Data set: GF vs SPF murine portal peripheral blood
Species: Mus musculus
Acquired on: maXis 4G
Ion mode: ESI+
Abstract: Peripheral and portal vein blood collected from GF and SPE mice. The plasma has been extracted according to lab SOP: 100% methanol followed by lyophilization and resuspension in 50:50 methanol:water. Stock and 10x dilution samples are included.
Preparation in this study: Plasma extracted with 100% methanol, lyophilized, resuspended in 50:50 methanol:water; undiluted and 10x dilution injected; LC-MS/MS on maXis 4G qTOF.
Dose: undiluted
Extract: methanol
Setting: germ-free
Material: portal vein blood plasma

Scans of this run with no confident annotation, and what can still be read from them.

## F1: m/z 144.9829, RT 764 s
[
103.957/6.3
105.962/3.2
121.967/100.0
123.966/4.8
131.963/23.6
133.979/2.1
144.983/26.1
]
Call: Likely inorganic or metal-containing ion.

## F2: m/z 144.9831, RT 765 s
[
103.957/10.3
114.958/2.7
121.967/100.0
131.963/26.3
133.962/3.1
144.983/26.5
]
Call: Likely inorganic or metal-containing ion.

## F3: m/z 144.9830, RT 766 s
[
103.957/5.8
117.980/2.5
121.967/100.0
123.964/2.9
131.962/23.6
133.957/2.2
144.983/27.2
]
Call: Likely inorganic or metal-containing ion.

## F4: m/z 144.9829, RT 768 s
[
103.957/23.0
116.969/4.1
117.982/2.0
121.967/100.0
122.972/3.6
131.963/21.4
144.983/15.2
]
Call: Best ion formula, uncertain: C5H2N2NaS+. This spectrum alone may not be enough to confirm it. Much of the strong signal is not assigned to this ion.

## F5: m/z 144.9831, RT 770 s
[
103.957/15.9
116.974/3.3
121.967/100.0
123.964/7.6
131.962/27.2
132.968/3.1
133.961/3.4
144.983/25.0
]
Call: Best ion formula, uncertain: C5H2N2NaS+. This spectrum alone may not be enough to confirm it. Much of the strong signal is not assigned to this ion.

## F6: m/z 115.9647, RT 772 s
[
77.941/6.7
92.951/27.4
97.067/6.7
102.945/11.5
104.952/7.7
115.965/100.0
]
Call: Likely inorganic or metal-containing ion.

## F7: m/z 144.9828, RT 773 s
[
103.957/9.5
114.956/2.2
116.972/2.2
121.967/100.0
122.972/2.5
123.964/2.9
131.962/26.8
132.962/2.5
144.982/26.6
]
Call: Likely inorganic or metal-containing ion.

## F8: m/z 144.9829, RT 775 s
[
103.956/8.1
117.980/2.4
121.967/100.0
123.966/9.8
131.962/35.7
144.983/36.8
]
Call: Likely inorganic or metal-containing ion.

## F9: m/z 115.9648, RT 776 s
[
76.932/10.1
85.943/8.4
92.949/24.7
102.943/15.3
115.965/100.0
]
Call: Likely inorganic or metal-containing ion. This scan alone may not settle the call.

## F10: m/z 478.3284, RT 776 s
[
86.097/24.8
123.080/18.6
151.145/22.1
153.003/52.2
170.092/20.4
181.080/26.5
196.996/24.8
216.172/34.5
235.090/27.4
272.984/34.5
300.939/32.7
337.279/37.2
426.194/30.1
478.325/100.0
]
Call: Best ion formula, uncertain: C24H49NO6P+. This scan alone may not settle the call.

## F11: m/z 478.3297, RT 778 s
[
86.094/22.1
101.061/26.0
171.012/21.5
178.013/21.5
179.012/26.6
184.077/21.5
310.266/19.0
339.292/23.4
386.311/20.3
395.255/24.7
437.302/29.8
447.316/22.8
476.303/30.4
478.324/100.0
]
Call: Best ion formula, uncertain: C24H49NO6P+. This scan alone may not settle the call.

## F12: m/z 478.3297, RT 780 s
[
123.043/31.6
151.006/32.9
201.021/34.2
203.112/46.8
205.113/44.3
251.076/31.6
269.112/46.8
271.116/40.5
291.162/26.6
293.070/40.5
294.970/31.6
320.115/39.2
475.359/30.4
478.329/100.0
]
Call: Best ion formula, uncertain: C24H49NO6P+. This scan alone may not settle the call.

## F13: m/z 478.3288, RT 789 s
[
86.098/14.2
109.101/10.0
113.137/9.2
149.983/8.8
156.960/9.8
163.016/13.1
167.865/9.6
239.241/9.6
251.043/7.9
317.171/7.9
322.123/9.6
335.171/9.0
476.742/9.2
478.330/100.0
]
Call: Best ion formula, uncertain: C24H49NO6P+. This scan alone may not settle the call.

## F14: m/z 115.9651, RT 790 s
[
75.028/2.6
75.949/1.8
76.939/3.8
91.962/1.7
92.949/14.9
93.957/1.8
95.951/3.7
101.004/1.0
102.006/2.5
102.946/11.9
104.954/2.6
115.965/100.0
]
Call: Likely inorganic or metal-containing ion. This scan alone may not settle the call.

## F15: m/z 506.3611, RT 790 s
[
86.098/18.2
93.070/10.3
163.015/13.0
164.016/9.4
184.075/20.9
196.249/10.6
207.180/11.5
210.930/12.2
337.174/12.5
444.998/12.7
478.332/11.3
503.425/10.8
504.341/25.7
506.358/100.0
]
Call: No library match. No confident formula. Precursor loses C2H4 to 478.332. By mass alone: 93.070 C7H9+.

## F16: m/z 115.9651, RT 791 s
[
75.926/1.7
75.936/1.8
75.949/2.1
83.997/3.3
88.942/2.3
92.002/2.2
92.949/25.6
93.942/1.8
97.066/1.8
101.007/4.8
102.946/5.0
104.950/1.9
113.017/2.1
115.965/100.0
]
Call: Likely inorganic or metal-containing ion.

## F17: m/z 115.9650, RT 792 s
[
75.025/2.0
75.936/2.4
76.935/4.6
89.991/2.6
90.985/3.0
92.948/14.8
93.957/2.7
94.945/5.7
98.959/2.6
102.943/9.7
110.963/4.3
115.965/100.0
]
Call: Likely inorganic or metal-containing ion.

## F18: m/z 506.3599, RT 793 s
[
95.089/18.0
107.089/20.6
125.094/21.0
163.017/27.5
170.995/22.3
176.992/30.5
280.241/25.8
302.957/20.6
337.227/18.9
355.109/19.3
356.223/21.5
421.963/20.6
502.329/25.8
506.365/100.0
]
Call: Best ion formula, uncertain: C26H53NO6P+. This scan alone may not settle the call. Much of the strong signal is not assigned to this ion.

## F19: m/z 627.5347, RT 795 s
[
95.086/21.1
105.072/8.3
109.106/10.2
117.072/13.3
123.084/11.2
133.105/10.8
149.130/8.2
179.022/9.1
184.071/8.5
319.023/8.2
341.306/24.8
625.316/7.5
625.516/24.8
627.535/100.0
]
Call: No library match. No confident formula. By mass alone: 95.086 C7H11+.

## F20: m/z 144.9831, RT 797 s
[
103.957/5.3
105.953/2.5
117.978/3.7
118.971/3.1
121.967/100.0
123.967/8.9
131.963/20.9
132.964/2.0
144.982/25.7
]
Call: Likely inorganic or metal-containing ion.

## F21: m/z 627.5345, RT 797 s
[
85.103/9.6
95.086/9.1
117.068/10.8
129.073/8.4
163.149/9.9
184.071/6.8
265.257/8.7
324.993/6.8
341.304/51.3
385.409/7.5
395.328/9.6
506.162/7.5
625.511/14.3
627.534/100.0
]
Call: Best ion formula, uncertain: C41H71O4+. This scan alone may not settle the call.

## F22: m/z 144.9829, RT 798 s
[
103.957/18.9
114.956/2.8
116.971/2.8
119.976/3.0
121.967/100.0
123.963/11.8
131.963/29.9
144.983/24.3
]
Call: Likely inorganic or metal-containing ion.

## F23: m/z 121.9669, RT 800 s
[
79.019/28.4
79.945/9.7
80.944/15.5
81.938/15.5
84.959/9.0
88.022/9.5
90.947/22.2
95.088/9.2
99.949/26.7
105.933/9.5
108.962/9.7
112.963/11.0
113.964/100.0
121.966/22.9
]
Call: Likely inorganic or metal-containing ion.

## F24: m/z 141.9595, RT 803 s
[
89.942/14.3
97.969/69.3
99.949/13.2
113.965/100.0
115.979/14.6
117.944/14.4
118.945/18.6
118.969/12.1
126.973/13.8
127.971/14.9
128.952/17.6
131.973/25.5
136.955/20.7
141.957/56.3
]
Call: Likely inorganic or metal-containing ion.

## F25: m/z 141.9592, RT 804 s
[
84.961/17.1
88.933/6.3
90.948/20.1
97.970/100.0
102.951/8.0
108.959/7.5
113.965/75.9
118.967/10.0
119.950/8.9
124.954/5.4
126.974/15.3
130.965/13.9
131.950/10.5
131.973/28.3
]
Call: Likely inorganic or metal-containing ion.

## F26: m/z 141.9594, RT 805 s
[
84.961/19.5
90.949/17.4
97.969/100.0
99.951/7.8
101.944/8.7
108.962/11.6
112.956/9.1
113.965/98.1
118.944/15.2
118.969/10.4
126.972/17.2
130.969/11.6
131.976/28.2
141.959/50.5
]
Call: Likely inorganic or metal-containing ion.

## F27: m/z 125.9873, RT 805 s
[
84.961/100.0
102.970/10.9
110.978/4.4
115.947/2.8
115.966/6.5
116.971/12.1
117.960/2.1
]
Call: Likely inorganic or metal-containing ion.

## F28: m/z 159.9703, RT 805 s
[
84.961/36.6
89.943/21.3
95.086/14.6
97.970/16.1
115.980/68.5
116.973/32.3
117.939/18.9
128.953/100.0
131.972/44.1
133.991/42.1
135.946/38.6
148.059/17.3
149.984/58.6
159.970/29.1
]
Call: Likely inorganic or metal-containing ion.

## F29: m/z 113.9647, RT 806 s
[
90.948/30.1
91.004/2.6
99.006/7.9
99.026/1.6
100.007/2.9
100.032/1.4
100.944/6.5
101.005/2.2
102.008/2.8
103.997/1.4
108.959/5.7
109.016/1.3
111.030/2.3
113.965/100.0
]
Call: Likely inorganic or metal-containing ion.
